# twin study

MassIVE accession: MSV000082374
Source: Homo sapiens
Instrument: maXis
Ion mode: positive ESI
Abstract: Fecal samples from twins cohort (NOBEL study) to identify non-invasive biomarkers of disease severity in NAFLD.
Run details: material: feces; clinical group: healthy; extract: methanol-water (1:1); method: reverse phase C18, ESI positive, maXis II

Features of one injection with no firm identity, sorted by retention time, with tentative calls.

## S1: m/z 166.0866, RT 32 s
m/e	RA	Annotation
154.9632	12
136.9565	8
122.0906	7
121.0840	12
120.0800	100	C8H10N+ phenylalanine immonium
103.0522	12
90.9451	8
84.9606	8
74.9368	5
Assignment: [M+H]+ of C9H11NO2, probably Phenylalanine, NC(Cc1ccccc1)C(=O)O. A better scan would help confirm this. (p = 0.78).
Chance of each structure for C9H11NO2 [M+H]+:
- 0.78 Phenylalanine, NC(Cc1ccccc1)C(=O)O
- 0.22 none of these

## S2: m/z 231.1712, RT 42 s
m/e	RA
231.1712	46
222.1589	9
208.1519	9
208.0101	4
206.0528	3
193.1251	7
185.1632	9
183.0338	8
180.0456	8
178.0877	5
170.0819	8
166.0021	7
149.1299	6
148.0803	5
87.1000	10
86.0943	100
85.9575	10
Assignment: The ion is C11H23N2O3+. A better scan would help confirm this. Much of the strong signal is not assigned to this ion.

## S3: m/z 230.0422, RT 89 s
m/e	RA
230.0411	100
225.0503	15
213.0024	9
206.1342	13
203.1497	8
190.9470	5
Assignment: The ion is C10H9NNaO4+. This ion alone may not settle the call.

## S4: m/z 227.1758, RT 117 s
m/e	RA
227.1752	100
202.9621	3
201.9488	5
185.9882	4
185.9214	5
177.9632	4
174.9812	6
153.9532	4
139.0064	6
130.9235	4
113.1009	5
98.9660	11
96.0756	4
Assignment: Tentative composition C12H23N2O2+. A better scan would help confirm this.

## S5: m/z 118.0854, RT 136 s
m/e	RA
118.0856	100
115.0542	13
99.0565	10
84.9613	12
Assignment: Tentative composition C5H12NO2+. A better scan would help confirm this.

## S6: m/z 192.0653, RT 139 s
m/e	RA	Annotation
192.0649	22	precursor
185.1042	3
174.0563	43
167.9672	2
148.0673	2
147.0660	6
146.0593	100	C9H8NO+ (loss of CH2O2)
132.0437	2
128.0487	14	C9H6N+ (loss of CH2O2 + H2O)
Assignment: [M+H]+ of C10H9NO3; best candidate, uncertain: (2-oxo-2,3-dihydro-1H-indol-3-yl)acetic acid, O=C(O)CC1C(O)=Nc2ccccc21. A better scan would help confirm this. (p = 0.57).
Chance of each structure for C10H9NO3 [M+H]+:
- 0.57 (2-oxo-2,3-dihydro-1H-indol-3-yl)acetic acid, O=C(O)CC1C(O)=Nc2ccccc21
- 0.04 5-hydroxyindole-3-acetic acid, O=C(O)Cc1c[nH]c2ccc(O)cc12
- 0.39 none of these

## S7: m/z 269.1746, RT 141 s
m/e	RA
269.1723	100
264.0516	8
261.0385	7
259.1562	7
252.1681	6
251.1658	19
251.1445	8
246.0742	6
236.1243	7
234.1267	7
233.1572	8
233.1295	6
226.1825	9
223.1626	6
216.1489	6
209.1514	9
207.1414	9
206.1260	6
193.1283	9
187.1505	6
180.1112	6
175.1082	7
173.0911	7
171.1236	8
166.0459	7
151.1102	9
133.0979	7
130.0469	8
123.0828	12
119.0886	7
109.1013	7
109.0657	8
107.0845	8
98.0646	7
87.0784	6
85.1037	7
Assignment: Likely formula C15H24O4 ([M+H]+, ion C15H25O4+).

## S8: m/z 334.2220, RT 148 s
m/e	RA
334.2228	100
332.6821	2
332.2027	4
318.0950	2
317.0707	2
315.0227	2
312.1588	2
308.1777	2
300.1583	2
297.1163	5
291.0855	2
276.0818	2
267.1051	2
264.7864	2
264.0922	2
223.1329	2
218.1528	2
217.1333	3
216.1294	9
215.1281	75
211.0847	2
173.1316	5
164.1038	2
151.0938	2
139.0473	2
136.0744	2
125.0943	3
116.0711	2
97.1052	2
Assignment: Tentative formulas, best first: C16H32NO6+ (score 0.41, explains 45%).

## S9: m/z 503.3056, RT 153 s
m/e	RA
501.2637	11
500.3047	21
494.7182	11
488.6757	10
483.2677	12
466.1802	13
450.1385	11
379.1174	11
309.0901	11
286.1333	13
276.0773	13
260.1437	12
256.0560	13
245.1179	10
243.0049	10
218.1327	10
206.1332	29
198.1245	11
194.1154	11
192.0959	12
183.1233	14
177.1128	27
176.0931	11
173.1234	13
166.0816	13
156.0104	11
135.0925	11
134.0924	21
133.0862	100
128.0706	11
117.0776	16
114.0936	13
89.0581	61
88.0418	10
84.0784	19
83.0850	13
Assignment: [M+H]+ of C22H46O12, probably undecaethylene glycol, OCCOCCOCCOCCOCCOCCOCCOCCOCCOCCOCCO. Much of the strong signal is not assigned to this ion.

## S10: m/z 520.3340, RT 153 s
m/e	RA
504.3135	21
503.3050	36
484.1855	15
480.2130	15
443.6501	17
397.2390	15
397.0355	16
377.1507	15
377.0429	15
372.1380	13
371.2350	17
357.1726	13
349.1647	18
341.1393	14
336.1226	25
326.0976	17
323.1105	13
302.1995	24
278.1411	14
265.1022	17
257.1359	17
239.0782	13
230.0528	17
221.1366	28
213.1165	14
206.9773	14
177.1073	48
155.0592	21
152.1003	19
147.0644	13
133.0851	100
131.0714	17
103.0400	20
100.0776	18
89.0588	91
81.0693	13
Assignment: [M+NH4]+ of C22H46O12, probably undecaethylene glycol, OCCOCCOCCOCCOCCOCCOCCOCCOCCOCCOCCO.

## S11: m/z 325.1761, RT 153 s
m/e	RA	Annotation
323.3072	2
323.2535	3
323.2235	2
323.1755	3
321.3836	3
307.1922	4
306.1321	3
303.2705	2
303.1575	3
289.2064	2
274.1025	2
270.1673	2
269.1235	2
267.1399	3
263.2380	2
183.0835	11
182.0813	100	C9H12NO3+ (loss of C7H13NO2)
165.0735	6
164.0707	48	C9H10NO2+ (loss of C7H15NO3)
136.0753	14	C8H10NO+ (loss of C8H15NO4)
126.0911	8	C7H12NO+ (loss of C9H13NO4)
124.0726	3
120.0803	7	C8H10N+
Assignment: Likely formula C16H24N2O5 ([M+H]+, ion C16H25N2O5+). A better scan would help confirm this. (p = 0.73)

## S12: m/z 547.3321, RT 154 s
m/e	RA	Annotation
474.1775	8
453.6818	10
434.2154	8
420.6567	8
385.0873	10
379.7808	14
373.1133	8
371.2231	8
299.1072	7
290.1268	10
285.1230	7
276.9931	8
269.0803	8
267.1045	10
238.1185	9
233.0986	7
231.0467	7
229.0483	9	C13H9O4+
222.1168	9
182.0477	11
178.1327	8
177.1133	46
168.0724	8
161.0075	11	C5H5O6+
150.0493	10
144.0777	11
137.0610	12
135.0910	20
134.0894	20
133.0857	39	C6H13O3+
130.0912	16
115.9611	10
112.0805	10
89.1145	10
89.0596	100	C4H9O2+
87.0441	8	C4H7O2+
Assignment: [M+H]+ of C24H50O13, probably dodecaethylene glycol, OCCOCCOCCOCCOCCOCCOCCOCCOCCOCCOCCOCCO. (p = 0.78).
Chance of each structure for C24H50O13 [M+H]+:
- 0.78 dodecaethylene glycol, OCCOCCOCCOCCOCCOCCOCCOCCOCCOCCOCCOCCO
- 0.22 none of these

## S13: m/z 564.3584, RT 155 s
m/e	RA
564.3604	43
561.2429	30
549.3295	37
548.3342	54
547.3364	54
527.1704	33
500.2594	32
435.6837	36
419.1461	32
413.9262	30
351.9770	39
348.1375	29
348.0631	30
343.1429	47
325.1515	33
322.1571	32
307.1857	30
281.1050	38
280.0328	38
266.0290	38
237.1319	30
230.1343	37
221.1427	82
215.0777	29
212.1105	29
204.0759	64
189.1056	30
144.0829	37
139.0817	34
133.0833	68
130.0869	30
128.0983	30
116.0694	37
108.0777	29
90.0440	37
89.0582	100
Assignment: The ion is C24H54NO13+. A better scan would help confirm this. Much of the strong signal is not assigned to this ion.

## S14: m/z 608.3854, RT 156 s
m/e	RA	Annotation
608.3931	22
593.3688	8
591.3564	65	C26H55O14+ (loss of NH3)
587.2372	10
571.2383	10
535.2195	9
530.3610	9
496.2150	12
467.1231	10
438.2018	9
403.2270	8
373.1422	16
365.0554	9
356.1134	11
325.0794	8
324.0619	10
319.0770	10
309.1928	20	C17H27NO4+•
290.1537	9	C20H20NO+
278.0167	10
274.1012	9
271.0208	11
267.1857	14
258.1373	8
247.9924	10
223.1444	10
221.1442	22
219.0738	9
209.0659	11	C7H13O7+
187.0914	8
177.1096	45
137.0585	8	C8H9O2+
133.0851	100	C6H13O3+
91.0741	11	C4H11O2+
89.0583	56
87.0386	10
Assignment: [M+NH4]+ of C26H54O14, probably HO-PEG13-OH, OCCOCCOCCOCCOCCOCCOCCOCCOCCOCCOCCOCCOCCO. A better scan would help confirm this. (p = 0.79).
Chance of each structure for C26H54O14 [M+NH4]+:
- 0.79 HO-PEG13-OH, OCCOCCOCCOCCOCCOCCOCCOCCOCCOCCOCCOCCOCCO
- 0.21 none of these

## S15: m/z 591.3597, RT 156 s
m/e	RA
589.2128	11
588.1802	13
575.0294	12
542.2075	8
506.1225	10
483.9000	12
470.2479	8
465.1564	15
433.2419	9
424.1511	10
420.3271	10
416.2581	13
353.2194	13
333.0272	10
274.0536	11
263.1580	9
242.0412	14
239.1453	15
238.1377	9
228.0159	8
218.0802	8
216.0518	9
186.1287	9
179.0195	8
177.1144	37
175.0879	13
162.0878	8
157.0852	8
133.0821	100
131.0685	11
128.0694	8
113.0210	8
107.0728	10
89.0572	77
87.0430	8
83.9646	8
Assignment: The ion is C26H55O14+. Much of the strong signal is not assigned to this ion.

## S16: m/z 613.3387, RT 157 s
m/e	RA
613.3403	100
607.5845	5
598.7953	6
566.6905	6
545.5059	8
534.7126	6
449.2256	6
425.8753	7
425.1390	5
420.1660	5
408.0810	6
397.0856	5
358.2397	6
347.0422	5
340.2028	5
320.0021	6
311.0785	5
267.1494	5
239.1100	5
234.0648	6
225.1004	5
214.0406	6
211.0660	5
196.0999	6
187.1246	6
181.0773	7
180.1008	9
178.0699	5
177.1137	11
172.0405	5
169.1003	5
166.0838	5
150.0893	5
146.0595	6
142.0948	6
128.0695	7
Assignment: The ion is C26H54NaO14+. This ion alone may not settle the call.
